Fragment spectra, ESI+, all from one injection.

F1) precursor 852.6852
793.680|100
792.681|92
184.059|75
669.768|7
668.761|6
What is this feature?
Ion formula probably C50H95NO7P+. This scan alone may not settle the call. tR 23.2 min.

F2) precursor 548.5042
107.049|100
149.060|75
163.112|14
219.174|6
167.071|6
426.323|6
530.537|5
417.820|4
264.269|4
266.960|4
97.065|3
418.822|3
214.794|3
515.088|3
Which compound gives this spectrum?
[M+NH4]+ of C35H62O3; probably Irganox 1076, CCCCCCCCCCCCCCCCCCOC(=O)CCc1cc(C(C)(C)C)c(O)c(C(C)(C)C)c1 or a near isomer. Likely class: Fatty Acyls. Confidence 0.79. tR 23.4 min.
Chance of each structure for C35H62O3 [M+NH4]+: 79% Irganox 1076, CCCCCCCCCCCCCCCCCCOC(=O)CCc1cc(C(C)(C)C)c(O)c(C(C)(C)C)c1; 21% not listed
Annotated peaks: 219.174 = C15H23O+; 167.071 = C9H11O3+; 163.112 = C11H15O+; 149.060 = C9H9O2+; 107.049 = C7H7O+

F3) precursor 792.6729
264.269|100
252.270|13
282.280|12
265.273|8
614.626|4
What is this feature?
Probably HexCer 42:2;O2, C48H91NO8, as [M+H-H2O]+. Confidence 0.82. tR 23.4 min.
Annotated peaks: 614.626 = C42H80NO+; 282.280 = C18H36NO+; 264.269 = C18H34N+; 252.270 = C17H34N+

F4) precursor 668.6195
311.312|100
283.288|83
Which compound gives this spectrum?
Ion formula probably C41H82NO5+. This scan alone may not settle the call. tR 23.5 min.

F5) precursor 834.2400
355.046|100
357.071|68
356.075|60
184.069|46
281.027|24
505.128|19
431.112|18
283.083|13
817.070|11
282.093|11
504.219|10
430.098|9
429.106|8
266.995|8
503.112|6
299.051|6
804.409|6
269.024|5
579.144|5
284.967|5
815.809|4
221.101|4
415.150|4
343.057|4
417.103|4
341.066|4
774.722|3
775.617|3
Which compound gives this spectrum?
Reads as siloxane background ion. This scan alone may not settle the call. Confidence 0.93. tR 23.6 min.

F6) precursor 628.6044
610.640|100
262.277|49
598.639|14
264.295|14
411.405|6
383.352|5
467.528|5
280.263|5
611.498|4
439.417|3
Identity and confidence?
Composition C42H78NO2+; not identified further. This scan alone may not settle the call. Much of the strong signal is not assigned to this ion. tR 23.7 min.

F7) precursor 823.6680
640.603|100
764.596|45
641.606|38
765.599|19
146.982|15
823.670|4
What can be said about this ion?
Likely formula C46H93N2O6P ([M+Na]+, ion C46H93N2NaO6P+). Likely class: Sphingolipids. Confidence 0.89. tR 23.7 min.
Annotated peaks: 823.670 = precursor; 764.596 = C43H84NNaO6P+ (loss of C3H9N); 146.982 = C2H5NaO4P+

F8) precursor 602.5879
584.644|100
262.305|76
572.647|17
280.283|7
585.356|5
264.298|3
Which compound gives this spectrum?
Composition C40H76NO2+; not identified further. This scan alone may not settle the call. Much of the strong signal is not assigned to this ion. tR 23.7 min.

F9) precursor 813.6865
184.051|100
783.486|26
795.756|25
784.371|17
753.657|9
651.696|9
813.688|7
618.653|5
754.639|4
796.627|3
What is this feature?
Probably SM 42:2;O2, C47H93N2O6P, as [M+H]+. This scan alone may not settle the call. Confidence 0.75. tR 23.8 min.
Annotated peaks: 813.688 = precursor; 753.657 = C46H90O5P+ (loss of CH4N2O)

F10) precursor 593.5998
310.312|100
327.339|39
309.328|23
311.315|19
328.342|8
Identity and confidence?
[M+H]+ of C38H76N2O2; probably CCCCCCCCCCCCCCCCCC(=O)NCCNC(=O)CCCCCCCCCCCCCCCCC or a near isomer. Likely class: Fatty Acyls. Confidence 0.75. tR 23.9 min.
Chance of each structure for C38H76N2O2 [M+H]+: 75% CCCCCCCCCCCCCCCCCC(=O)NCCNC(=O)CCCCCCCCCCCCCCCCC; 25% not listed
Annotated peaks: 327.339 = C20H43N2O+; 310.312 = C20H40NO+; 309.328 = C20H41N2+

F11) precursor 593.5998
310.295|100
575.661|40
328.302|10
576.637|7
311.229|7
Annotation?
Composition C38H77N2O2+; not identified further. This scan alone may not settle the call. tR 23.9 min.

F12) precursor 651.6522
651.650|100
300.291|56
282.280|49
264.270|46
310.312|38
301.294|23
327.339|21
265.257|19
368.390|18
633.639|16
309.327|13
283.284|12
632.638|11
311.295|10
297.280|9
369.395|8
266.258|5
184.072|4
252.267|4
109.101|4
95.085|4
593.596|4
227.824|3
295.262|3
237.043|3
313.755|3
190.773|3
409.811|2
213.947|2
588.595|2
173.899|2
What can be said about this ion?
Reads as inorganic or metal-containing ion. This scan alone may not settle the call. Confidence 0.78. tR 23.9 min.

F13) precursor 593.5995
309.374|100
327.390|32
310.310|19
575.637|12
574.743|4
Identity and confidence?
Ion formula probably C38H77N2O2+. This scan alone may not settle the call. Much of the strong signal is not assigned to this ion. tR 24.0 min.

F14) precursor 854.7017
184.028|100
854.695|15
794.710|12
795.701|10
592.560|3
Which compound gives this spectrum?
Ion formula probably C50H97NO7P+. This scan alone may not settle the call. tR 24.1 min.

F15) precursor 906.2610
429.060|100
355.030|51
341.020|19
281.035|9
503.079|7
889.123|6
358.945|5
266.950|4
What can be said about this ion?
Reads as siloxane background ion. This scan alone may not settle the call. Confidence 0.93. tR 24.1 min.

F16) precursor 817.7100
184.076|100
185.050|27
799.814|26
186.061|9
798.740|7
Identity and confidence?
A weak lead: SM 42:1;O2, C47H95N2O6P, [M+H]+. The selected precursor is its M+2 isotope peak. Confidence 0.58. tR 24.2 min.

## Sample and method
Sample origin: Homo sapiens
Instrument: LTQ Velos ETD
Study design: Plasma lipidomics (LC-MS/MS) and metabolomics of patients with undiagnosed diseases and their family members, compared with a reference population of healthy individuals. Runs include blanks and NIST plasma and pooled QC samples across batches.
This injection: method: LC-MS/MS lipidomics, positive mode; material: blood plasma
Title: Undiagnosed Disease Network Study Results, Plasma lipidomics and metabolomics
